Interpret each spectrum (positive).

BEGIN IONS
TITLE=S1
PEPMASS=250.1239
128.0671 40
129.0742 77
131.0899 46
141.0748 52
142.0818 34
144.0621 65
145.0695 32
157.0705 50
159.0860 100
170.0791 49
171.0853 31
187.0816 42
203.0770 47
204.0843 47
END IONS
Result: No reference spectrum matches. Tentative formulas, best first: C14H20NOS+, score 0.28. Retention 197 s.

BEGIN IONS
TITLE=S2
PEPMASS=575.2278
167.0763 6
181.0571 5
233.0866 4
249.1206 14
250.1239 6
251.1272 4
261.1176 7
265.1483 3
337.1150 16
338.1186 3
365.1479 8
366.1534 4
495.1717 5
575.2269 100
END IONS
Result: Ion formula probably C31H36NaO9+. This scan alone may not settle the call. Retention 197 s.

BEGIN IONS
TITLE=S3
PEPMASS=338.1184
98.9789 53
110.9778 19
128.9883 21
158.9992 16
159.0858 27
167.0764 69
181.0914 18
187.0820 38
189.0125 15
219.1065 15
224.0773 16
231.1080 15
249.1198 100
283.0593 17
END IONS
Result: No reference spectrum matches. Tentative formulas, best first: C15H20N3O4S+, score 0.17. Retention 196 s.

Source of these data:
Sample origin: Homo sapiens
Instrument: maXis
Preparation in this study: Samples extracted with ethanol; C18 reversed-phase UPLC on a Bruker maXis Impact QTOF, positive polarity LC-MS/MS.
Material: oral cavity swab
Clinical group: healthy late preterm infant
Method: C18 RP-UPLC maXis Impact positive mode
